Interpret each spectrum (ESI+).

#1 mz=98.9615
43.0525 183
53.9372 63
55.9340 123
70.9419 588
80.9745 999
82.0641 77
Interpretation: Reads as inorganic or metal-containing ion.

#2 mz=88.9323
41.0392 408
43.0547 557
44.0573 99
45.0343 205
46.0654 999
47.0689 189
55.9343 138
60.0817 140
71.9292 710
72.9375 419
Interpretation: Reads as iron adduct ion (FeHO2+).

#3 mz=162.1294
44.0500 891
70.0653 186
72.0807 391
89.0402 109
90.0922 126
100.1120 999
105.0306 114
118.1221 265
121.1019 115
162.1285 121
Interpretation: Fragments with one fitting formula: 121.1019 C9H13+, 100.1120 C6H14N+, 72.0807 C4H10N+, 70.0653 C4H8N+, 44.0500 C2H6N+. No formula scored well. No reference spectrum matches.

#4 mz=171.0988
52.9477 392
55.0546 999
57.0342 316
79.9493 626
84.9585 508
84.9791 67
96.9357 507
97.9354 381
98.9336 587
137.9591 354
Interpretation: No formula scored well. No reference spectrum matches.

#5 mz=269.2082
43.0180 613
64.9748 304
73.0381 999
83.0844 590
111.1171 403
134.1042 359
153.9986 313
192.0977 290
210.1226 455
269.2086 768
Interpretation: Fragments with one fitting formula: 83.0844 C6H11+, 43.0180 C2H3O+. No formula scored well. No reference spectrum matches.

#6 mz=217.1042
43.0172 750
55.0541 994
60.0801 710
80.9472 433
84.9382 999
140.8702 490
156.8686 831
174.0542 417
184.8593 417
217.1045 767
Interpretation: Fragments with one fitting formula: 60.0801 C3H10N+, 55.0541 C4H7+. No formula scored well. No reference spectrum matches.

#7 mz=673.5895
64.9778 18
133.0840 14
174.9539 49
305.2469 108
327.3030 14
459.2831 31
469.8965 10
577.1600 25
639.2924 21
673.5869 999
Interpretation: Likely formula C47H76O2 ([M+H]+, ion C47H77O2+).

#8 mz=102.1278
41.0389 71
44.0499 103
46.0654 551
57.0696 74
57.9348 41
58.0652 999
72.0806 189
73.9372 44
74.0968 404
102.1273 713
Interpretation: [M+H]+ of C6H15N, probably Triethylamine, CCN(CC)CC. Likely class: Organonitrogen compounds.
Fragment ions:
- 41.0389 = C3H5+ (C3H11N lost)
- 44.0499 = C2H6N+ (C4H10 lost)
- 46.0654 = C2H8N+ (C4H8 lost)
- 57.0696 = C4H9+ (C2H7N lost)
- 58.0652 = C3H8N+ (C3H8 lost)
- 72.0806 = C4H10N+ (C2H6 lost)
- 74.0968 = C4H12N+ (C2H4 lost)
- 102.1273 = C6H16N+ precursor
Candidates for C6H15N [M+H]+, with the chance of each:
- Triethylamine, CCN(CC)CC, p=0.80
- something else, p=0.20

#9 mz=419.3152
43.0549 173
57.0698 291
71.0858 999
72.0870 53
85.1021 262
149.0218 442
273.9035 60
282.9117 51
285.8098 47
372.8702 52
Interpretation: Tentative composition C26H43O4+. The call may need more than this one scan.
Fragment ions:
- 43.0549 = C3H7+
- 57.0698 = C4H9+
- 71.0858 = C5H11+

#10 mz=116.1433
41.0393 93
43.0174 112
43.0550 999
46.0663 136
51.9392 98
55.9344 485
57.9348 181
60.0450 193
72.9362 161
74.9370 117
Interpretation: Ion formula C7H18N+; adduct and structure open. Some main peaks are unassigned, so the spectrum may be mixed.

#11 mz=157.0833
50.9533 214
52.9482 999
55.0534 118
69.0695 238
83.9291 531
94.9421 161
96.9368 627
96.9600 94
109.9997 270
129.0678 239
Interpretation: Reads as inorganic or metal-containing ion.

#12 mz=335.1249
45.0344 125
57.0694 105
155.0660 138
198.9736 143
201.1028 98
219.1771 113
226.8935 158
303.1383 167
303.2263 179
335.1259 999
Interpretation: Tentative composition C19H20NaO4+.

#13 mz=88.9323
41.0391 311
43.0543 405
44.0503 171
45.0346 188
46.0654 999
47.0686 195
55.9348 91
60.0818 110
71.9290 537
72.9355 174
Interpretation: Reads as iron adduct ion (FeHO2+).

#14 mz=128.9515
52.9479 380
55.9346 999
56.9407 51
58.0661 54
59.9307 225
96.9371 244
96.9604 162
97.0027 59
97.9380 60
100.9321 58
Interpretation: Reads as inorganic or metal-containing ion.

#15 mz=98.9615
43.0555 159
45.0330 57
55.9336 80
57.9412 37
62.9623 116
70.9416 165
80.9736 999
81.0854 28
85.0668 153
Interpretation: Reads as inorganic or metal-containing ion.

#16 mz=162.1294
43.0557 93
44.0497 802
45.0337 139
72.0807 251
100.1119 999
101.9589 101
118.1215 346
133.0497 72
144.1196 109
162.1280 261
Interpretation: Precursor loses H2O to 144.1196. Fragments with one fitting formula: 100.1119 C6H14N+, 72.0807 C4H10N+, 44.0497 C2H6N+. No formula scored well. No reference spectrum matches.

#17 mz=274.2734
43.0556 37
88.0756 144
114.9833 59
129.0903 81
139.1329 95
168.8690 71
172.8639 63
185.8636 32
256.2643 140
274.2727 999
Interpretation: Ion formula C16H36NO2+; adduct and structure open.
Fragment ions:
- 88.0756 = C4H10NO+
- 129.0903 = C7H13O2+
- 256.2643 = C16H34NO+ (H2O lost)
- 274.2727 = C16H36NO2+ precursor
Candidates, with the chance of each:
- Palmitic acid, CCCCCCCCCCCCCCCC(=O)O as [M+NH4]+, p=0.30
- Lauryldiethanolamine, CCCCCCCCCCCCN(CCO)CCO as [M+H]+, p=0.15
- something else, p=0.55

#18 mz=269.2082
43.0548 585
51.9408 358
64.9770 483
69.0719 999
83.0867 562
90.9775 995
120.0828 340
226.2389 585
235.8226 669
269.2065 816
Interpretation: Fragments with one fitting formula: 43.0548 C3H7+. No formula scored well. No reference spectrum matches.

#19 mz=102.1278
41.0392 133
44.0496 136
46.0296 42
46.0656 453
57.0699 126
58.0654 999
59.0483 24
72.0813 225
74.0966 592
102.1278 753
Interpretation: [M+H]+ of C6H15N, probably Triethylamine, CCN(CC)CC. Likely class: Organonitrogen compounds.
Fragment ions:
- 41.0392 = C3H5+ (C3H11N lost)
- 44.0496 = C2H6N+ (C4H10 lost)
- 46.0656 = C2H8N+ (C4H8 lost)
- 57.0699 = C4H9+ (C2H7N lost)
- 58.0654 = C3H8N+ (C3H8 lost)
- 72.0813 = C4H10N+ (C2H6 lost)
- 74.0966 = C4H12N+ (C2H4 lost)
- 102.1278 = C6H16N+ precursor
Candidates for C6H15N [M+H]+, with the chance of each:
- Triethylamine, CCN(CC)CC, p=0.80
- something else, p=0.20

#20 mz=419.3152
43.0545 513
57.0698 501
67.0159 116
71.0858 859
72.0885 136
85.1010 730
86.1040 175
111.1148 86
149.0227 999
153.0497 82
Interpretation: Formula candidates: C26H43O4+ (54% of fragment height). If right, neutral C26H42O4, [M+H]+. Assuming C26H43O4+: fragment formulas: 149.0227 C8H5O3+, 85.1010 C6H13+, 71.0858 C5H11+, 57.0698 C4H9+, 43.0545 C3H7+. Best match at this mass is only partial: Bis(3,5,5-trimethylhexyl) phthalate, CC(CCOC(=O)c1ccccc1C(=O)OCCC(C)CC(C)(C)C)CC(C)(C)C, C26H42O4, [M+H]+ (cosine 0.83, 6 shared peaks).

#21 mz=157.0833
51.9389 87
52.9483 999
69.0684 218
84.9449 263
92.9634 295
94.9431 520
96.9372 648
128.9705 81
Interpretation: Reads as inorganic or metal-containing ion.

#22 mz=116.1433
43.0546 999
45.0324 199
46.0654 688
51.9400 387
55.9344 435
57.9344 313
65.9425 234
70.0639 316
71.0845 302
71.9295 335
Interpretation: Likely formula C7H17N ([M+H]+, ion C7H18N+). Some main peaks are unassigned, so the spectrum may be mixed.

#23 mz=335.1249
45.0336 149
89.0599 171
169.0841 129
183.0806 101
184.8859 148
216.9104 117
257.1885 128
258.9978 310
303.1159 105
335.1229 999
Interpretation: Fragments with one fitting formula: 89.0599 C4H9O2+, 45.0336 C2H5O+. No formula scored well. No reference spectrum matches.

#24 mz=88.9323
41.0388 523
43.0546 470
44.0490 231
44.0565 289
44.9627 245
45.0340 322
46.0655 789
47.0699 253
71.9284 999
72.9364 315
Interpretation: Reads as iron adduct ion (FeHO2+).

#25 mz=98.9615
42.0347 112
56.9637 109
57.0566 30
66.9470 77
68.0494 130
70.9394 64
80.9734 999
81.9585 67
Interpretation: Reads as inorganic or metal-containing ion.

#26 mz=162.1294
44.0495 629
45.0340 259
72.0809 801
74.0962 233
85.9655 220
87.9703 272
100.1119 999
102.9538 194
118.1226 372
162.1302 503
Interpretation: Fragments with one fitting formula: 100.1119 C6H14N+, 74.0962 C4H12N+, 72.0809 C4H10N+, 44.0495 C2H6N+. No formula scored well. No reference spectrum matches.

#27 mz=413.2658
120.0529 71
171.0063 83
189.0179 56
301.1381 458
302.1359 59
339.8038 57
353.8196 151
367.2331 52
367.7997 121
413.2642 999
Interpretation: Ion formula C24H38NaO4+; adduct and structure open.

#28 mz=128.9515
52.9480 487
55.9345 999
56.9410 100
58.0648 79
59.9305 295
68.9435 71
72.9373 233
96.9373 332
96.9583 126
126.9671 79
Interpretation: Reads as inorganic or metal-containing ion.

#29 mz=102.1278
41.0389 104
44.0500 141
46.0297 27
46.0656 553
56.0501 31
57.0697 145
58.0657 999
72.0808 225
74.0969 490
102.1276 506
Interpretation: [M+H]+ of C6H15N, probably Triethylamine, CCN(CC)CC. Likely class: Organonitrogen compounds.
Fragment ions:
- 41.0389 = C3H5+ (C3H11N lost)
- 44.0500 = C2H6N+ (C4H10 lost)
- 46.0656 = C2H8N+ (C4H8 lost)
- 57.0697 = C4H9+ (C2H7N lost)
- 58.0657 = C3H8N+ (C3H8 lost)
- 72.0808 = C4H10N+ (C2H6 lost)
- 74.0969 = C4H12N+ (C2H4 lost)
- 102.1276 = C6H16N+ precursor
Candidates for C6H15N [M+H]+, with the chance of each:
- Triethylamine, CCN(CC)CC, p=0.80
- something else, p=0.20

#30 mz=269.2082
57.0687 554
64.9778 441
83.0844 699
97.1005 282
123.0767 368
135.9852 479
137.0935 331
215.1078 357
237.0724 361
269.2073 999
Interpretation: Tentative composition C14H30NaO3+.
Fragment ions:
- 57.0687 = C4H9+
- 83.0844 = C6H11+
- 97.1005 = C7H13+
- 123.0767 = C6H12NaO+
- 137.0935 = C7H14NaO+
- 269.2073 = C14H30NaO3+ precursor
Candidates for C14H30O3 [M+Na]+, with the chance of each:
- Hydroxycitronellal diethyl acetal, CCOC(CC(C)CCCC(C)(C)O)OCC, p=0.49
- something else, p=0.51

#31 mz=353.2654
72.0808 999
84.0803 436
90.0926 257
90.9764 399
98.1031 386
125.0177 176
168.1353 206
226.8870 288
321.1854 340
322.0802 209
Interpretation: Fragments with one fitting formula: 84.0803 C5H10N+, 72.0808 C4H10N+. No formula scored well. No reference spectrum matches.

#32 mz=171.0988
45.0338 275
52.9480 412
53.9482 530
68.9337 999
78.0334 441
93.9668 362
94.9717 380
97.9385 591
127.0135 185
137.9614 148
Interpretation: Fragments with one fitting formula: 45.0338 C2H5O+. No formula scored well. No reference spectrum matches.

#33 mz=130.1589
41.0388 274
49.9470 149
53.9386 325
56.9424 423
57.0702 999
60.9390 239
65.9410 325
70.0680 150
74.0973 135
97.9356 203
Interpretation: Ion formula C8H20N+; adduct and structure open. Some main peaks are unassigned, so the spectrum may be mixed.

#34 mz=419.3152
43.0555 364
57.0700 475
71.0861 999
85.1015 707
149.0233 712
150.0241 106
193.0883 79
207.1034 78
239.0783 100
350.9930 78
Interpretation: Tentative composition C26H43O4+. The call may need more than this one scan.
Fragment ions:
- 57.0700 = C4H9+
- 71.0861 = C5H11+
- 85.1015 = C6H13+
- 149.0233 = C8H5O3+

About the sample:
Organism or sample type: Homo sapiens
Instrument: 6545 Q-TOF LC/MS
Dataset: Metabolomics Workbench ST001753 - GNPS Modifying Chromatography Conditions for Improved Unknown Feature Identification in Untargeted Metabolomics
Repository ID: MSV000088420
